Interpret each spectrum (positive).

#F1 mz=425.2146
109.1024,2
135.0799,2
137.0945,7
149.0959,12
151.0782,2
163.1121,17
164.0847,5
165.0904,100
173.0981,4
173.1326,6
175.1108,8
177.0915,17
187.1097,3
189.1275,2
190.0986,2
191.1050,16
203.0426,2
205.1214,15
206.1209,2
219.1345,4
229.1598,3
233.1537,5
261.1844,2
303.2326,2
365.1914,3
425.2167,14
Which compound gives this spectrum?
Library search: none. No confident formula. Small ions: 173.1326 C13H17+, 163.1121 C11H15O+. RT = 11.1 min

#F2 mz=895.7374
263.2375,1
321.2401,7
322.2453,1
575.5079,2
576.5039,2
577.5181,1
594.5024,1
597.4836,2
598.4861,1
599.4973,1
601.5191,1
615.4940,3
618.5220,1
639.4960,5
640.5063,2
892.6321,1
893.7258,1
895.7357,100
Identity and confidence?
Best ion formula, uncertain: C55H100NaO7+. RT = 11.6 min.
Peak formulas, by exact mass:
  m/z 895.7357 C55H100NaO7+ (precursor)
  m/z 640.5063 C39H69NaO5+•
  m/z 639.4960 C39H68NaO5+
  m/z 615.4940 C37H68NaO5+
  m/z 597.4836 C37H66NaO4+
  m/z 321.2401 C18H34NaO3+
  m/z 263.2375 C18H31O+

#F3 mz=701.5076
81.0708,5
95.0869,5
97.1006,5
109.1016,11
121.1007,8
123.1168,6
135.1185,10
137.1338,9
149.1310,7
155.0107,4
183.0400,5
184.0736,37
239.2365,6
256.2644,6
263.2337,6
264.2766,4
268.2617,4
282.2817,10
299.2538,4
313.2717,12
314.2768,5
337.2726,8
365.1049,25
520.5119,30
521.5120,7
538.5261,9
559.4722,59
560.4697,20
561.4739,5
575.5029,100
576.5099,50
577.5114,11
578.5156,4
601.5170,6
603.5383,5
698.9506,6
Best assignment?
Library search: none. No confident formula. Small ions: 123.1168 C9H15+, 121.1007 C9H13+, 109.1016 C8H13+. RT = 10.3 min

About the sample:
Source given for the study: food metagenome
Acquired on: maXis
Extract: ethanol
Method: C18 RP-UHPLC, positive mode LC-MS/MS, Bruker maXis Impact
Food description: cassis pate de fruit
Dataset: GFOP - Food - Plate22 grain complex
